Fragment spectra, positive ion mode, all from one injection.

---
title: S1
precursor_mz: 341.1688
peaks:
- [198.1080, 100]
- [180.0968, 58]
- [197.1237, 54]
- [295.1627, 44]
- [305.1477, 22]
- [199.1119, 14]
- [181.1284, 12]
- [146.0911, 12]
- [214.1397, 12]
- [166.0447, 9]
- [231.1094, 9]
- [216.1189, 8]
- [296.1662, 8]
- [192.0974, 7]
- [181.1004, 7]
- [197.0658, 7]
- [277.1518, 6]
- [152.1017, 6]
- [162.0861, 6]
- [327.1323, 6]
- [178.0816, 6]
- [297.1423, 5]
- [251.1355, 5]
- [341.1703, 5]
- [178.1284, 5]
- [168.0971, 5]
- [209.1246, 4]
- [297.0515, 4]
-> Ion formula C16H25N2O6+; adduct and structure open. RT = 130 s

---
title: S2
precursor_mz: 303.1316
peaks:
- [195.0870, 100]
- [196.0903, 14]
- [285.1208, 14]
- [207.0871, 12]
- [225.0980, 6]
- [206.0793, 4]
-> Ion formula C16H19N2O4+; adduct and structure open. Some main peaks are unassigned, so the spectrum may be mixed. RT = 135 s

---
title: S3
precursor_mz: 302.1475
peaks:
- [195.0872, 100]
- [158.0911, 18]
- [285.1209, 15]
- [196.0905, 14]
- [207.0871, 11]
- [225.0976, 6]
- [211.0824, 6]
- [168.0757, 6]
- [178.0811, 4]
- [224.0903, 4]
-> Tentative composition C16H20N3O3+. RT = 138 s

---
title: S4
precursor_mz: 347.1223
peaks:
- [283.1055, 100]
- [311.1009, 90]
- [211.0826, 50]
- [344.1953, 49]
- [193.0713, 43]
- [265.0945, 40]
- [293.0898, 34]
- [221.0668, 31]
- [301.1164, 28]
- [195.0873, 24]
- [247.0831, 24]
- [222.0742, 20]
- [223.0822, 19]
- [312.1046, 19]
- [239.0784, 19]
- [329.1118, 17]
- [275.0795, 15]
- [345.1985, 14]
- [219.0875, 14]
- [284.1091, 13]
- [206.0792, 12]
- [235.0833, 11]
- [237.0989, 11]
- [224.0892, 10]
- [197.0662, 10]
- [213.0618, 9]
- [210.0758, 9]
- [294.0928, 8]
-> Likely formula C17H18N2O6 ([M+H]+, ion C17H19N2O6+). RT = 170 s

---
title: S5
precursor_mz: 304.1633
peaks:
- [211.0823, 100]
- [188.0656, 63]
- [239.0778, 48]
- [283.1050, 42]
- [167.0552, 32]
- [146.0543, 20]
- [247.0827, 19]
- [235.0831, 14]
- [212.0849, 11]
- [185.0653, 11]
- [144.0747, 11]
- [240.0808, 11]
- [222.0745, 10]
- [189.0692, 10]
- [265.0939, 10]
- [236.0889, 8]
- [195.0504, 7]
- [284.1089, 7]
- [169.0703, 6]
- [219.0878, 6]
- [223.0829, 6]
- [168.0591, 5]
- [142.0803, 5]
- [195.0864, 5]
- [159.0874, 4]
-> Tentative composition C16H22N3O3+. A better scan would help confirm this. Some main peaks are unassigned, so the spectrum may be mixed. RT = 183 s

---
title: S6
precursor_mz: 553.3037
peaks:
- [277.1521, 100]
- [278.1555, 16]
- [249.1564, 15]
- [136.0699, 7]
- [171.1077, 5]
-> Tentative composition C30H41N4O6+. RT = 205 s.
Assigned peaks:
  249.1564: C9H21N4O4+

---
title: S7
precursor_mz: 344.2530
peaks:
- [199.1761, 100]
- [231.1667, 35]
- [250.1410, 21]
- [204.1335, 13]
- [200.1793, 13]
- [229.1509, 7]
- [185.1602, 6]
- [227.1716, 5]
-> Tentative composition C17H34N3O4+. RT = 233 s

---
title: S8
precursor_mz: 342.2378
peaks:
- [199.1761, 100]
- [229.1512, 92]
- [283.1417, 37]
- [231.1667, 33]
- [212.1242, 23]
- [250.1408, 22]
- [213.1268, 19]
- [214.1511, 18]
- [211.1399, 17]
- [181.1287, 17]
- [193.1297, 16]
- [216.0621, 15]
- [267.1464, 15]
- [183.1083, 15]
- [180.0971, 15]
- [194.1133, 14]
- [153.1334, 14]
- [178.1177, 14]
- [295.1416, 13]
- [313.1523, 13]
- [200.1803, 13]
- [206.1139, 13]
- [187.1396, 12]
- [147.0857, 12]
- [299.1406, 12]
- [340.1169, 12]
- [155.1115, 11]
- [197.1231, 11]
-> Tentative composition C17H32N3O4+. Some main peaks are unassigned, so the spectrum may be mixed. RT = 237 s

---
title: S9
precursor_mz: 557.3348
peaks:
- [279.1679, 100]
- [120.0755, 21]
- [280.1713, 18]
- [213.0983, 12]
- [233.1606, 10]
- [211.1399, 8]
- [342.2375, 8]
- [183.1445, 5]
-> Tentative composition C30H45N4O6+. RT = 248 s.
Assigned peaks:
  211.1399: C6H19N4O4+
  213.0983: C8H13N4O3+
  233.1606: C9H21N4O3+

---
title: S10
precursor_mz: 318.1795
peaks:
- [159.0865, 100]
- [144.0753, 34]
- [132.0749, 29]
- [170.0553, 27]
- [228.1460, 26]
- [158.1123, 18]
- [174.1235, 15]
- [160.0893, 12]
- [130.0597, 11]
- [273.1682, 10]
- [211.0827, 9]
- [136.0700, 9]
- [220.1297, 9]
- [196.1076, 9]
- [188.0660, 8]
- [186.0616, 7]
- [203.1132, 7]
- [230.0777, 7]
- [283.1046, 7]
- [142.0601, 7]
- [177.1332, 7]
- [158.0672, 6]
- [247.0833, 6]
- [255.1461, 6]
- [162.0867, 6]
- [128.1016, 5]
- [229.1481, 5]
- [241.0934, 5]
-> Tentative composition C17H24N3O3+. RT = 288 s

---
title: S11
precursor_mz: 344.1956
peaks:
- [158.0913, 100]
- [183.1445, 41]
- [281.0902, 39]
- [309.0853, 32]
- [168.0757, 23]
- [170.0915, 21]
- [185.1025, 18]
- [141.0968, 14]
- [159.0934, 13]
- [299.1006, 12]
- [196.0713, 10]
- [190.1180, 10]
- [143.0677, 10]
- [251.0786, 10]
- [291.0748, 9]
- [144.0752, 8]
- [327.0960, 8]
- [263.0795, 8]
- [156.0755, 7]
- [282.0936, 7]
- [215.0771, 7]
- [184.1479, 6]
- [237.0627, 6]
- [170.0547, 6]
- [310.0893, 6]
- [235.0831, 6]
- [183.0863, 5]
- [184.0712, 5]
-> Ion formula C19H26N3O3+; adduct and structure open. A better scan would help confirm this. Some main peaks are unassigned, so the spectrum may be mixed. RT = 312 s

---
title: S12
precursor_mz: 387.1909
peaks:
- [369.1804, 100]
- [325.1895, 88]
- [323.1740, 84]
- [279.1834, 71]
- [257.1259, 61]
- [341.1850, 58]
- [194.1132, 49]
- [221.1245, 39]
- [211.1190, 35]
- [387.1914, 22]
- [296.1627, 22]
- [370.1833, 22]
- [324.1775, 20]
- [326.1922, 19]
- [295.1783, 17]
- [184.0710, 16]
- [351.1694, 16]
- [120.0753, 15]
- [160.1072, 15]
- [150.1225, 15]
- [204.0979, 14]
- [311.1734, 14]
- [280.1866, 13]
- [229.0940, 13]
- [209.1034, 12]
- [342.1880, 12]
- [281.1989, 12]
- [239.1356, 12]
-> Tentative composition C21H27N2O5+. RT = 342 s

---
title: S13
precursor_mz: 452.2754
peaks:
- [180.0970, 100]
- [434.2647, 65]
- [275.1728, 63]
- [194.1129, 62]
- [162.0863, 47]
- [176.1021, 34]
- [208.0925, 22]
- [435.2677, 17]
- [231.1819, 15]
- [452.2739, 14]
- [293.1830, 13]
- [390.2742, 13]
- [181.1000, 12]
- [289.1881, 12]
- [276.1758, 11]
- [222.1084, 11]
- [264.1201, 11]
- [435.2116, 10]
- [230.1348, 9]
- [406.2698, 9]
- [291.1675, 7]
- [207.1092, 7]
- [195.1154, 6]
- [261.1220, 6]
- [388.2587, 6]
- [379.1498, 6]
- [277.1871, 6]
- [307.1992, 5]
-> Tentative composition C23H38N3O6+. RT = 350 s.
Assigned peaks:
  176.1021: C6H14N3O3+
  180.0970: C5H14N3O4+
  194.1129: C6H16N3O4+
  208.0925: C6H14N3O5+
  222.1084: C7H16N3O5+
  388.2587: C22H34N3O3+
  390.2742: C22H36N3O3+
  406.2698: C22H36N3O4+
  434.2647: C23H36N3O5+
  452.2739: precursor

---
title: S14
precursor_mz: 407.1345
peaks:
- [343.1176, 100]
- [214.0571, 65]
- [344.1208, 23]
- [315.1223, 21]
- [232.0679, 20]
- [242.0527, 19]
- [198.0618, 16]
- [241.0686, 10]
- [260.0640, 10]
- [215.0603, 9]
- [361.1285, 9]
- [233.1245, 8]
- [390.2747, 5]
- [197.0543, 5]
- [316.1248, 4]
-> Likely formula C21H18N4O5 ([M+H]+, ion C21H19N4O5+). RT = 365 s

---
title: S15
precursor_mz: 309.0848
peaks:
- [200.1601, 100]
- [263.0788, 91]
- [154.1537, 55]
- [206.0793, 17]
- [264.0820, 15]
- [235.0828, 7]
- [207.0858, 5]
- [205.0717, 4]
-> Ion formula C17H13N2O4+; adduct and structure open. A better scan would help confirm this. Some main peaks are unassigned, so the spectrum may be mixed. RT = 372 s

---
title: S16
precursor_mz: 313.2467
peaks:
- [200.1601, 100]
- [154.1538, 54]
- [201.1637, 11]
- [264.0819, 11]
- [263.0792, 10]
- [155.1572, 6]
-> Tentative composition C17H33N2O3+. A better scan would help confirm this. Some main peaks are unassigned, so the spectrum may be mixed. RT = 375 s

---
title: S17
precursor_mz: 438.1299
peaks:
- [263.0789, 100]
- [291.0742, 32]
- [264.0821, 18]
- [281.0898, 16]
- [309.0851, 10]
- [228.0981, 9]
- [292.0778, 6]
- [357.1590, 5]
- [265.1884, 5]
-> Likely formula C22H19N3O7 ([M+H]+, ion C22H20N3O7+). Class: Carboxylic acids and derivatives. RT = 378 s.
Assigned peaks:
  263.0789: C13H13NO5+•
  281.0898: C13H15NO6+•
  291.0742: C14H13NO6+•
Ranked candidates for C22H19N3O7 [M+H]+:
  O=C(O)CCC(NC(=O)c1cc2c([nH]c3ccccc32)c(-c2ccc(CO)o2)n1)C(=O)O (in silico): 0.21
  none of these: 0.79

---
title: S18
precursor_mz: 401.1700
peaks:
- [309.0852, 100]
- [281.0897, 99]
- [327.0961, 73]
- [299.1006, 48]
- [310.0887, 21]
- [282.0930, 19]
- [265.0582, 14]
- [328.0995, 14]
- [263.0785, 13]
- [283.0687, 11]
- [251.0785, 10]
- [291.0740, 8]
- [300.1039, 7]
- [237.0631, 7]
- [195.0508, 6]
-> Tentative composition C21H25N2O6+. RT = 398 s

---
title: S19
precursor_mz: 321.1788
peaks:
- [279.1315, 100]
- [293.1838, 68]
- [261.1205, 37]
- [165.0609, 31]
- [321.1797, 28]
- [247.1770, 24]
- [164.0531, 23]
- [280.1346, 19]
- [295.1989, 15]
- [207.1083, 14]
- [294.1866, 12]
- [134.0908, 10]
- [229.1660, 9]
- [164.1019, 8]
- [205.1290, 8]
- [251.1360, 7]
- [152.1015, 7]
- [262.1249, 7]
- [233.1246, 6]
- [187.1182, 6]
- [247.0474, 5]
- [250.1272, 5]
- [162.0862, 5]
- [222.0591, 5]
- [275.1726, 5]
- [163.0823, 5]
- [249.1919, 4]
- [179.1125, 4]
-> Tentative composition C17H25N2O4+. This spectrum alone may not be enough to confirm it. RT = 424 s

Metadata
Sample origin: Aspergillus terreus
Acquired on: impact II
Method: impact II
Extract: butanol
Strain: NIH2624
Medium: YPD
Data set: Aspergillus terreus NIH2624 in different media
Keywords: Aspergillus terreus NIH2624, Aspergillus
MassIVE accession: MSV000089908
